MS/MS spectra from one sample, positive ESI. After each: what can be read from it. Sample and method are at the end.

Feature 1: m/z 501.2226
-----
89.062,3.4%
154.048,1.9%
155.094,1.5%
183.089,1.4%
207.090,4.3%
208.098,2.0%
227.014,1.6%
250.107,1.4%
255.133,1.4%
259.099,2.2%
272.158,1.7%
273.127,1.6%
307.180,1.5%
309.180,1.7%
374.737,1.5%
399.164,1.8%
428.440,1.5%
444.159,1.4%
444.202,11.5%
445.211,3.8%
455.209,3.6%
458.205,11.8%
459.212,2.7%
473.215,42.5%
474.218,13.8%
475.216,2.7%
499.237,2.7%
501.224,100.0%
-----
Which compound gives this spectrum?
Ion C25H30N6NaO4+, likely [M+Na]+ of C25H30N6O4; structure open. It comes off at 204 s.

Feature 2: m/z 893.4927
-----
84.082,6.8%
87.101,2.2%
168.140,31.0%
169.142,5.7%
180.083,3.6%
196.134,51.7% = C11H18NO2+
197.139,8.5%
202.117,2.2%
207.093,17.2%
209.104,4.0%
221.087,3.0%
235.099,38.4% = C16H13NO+•
236.099,2.6%
252.125,26.1% = C14H14N5+
253.129,2.4%
265.140,2.2%
291.157,3.3%
308.202,2.2%
426.049,2.2%
429.044,2.3%
437.717,2.2%
441.234,2.8%
447.250,100.0%
448.250,34.1%
449.256,7.7%
461.188,2.4%
466.213,2.5%
469.234,3.7%
-----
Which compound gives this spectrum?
Ion formula probably C50H61N12O4+. Another ion of the same compound would help confirm this. It comes off at 274 s.

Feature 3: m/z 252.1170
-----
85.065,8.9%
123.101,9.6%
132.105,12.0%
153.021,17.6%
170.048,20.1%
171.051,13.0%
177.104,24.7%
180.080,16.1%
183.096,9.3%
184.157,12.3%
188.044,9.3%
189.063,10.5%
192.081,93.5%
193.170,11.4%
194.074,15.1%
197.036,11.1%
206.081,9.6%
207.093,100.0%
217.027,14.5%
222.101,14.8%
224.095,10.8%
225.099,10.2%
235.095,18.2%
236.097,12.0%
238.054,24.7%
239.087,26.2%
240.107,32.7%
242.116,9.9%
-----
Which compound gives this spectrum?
Fragments with one fitting formula: 85.065 C5H9O+. No formula scored well. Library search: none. It comes off at 274 s.

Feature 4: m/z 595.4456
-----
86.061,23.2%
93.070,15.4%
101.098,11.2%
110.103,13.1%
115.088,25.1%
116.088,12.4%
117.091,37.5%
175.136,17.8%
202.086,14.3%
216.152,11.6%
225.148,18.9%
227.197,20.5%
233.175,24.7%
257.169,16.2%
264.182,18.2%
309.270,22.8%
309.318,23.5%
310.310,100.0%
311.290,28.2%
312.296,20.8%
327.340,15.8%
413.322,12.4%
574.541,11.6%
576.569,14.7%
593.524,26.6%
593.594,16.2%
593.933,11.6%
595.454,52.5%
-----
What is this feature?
Fragments with one fitting formula: 117.091 C6H13O2+, 93.070 C7H9+. No formula scored well. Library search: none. It comes off at 530 s.

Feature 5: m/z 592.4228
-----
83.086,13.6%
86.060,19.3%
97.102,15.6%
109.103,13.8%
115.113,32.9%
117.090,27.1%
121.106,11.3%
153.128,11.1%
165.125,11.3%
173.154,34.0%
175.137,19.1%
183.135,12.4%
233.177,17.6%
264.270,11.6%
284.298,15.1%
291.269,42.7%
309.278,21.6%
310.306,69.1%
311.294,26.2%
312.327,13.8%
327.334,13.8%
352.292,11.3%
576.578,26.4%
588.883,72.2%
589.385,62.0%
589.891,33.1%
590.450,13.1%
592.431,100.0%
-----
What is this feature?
Fragments with one fitting formula: 153.128 C10H17O+, 97.102 C7H13+, 86.060 C4H8NO+, 83.086 C6H11+. No formula scored well. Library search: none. It comes off at 517 s.

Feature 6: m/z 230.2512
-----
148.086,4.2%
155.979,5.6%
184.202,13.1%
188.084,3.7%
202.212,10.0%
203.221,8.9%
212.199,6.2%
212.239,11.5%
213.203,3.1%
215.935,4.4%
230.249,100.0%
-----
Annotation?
Neutral losses: H2O to 212.239. No formula scored well. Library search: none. It comes off at 315 s.

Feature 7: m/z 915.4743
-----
196.132,3.3%
252.122,3.0%
412.216,6.2% = C17H27N9NaO2+
413.214,3.7%
426.216,4.1%
441.225,21.7%
442.231,6.7%
443.232,2.4%
447.250,3.2%
448.253,2.6%
469.232,100.0%
470.236,27.8%
471.245,3.9%
-----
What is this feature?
[2M+Na]+ of C25H30N6O2; best candidate, uncertain: CCCCC(=O)NC1(C(=O)NCc2ccc(-c3ccccc3-c3nn[nH]n3)cc2)CCCC1. Another ion of the same compound would help confirm this. It comes off at 274 s.

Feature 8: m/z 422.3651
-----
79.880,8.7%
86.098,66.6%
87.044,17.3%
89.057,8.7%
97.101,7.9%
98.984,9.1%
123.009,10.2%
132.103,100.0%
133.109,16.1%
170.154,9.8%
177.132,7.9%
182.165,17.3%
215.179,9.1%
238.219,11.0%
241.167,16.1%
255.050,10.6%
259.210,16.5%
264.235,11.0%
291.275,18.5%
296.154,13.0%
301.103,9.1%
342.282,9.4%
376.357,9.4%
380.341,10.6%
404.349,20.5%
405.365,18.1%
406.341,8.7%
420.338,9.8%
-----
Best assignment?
Ion formula probably C26H48NO3+. It comes off at 471 s.

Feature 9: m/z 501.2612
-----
84.081,4.9% = C5H10N+
91.055,5.3%
135.116,6.3% = C10H15+
163.057,8.3%
168.105,7.1%
180.081,5.1% = C13H10N+
193.069,6.5%
195.076,5.1% = C9H11N2O3+
207.092,100.0% = C14H11N2+
215.142,5.5% = C15H19O+
223.171,6.7%
235.095,7.9%
236.149,5.9% = C11H18N5O+
262.126,6.1%
286.870,5.1%
295.031,5.1%
302.184,5.9%
337.179,9.5% = C22H25O3+
370.158,6.3%
382.265,9.7%
391.194,6.3%
417.193,7.7%
439.316,5.1%
443.543,7.9%
445.532,5.5%
498.218,5.3%
499.218,5.5%
499.306,6.3%
-----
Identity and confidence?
Ion formula probably C28H33N6O3+. It comes off at 288 s.

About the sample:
Sample origin: Homo sapiens
Instrument: maXis impact HD
Method: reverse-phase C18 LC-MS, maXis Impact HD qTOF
Material: stool (fecal swab)
Extract: 90% ethanol-water
Data set: American Gut Phase 1 - Metabolomics
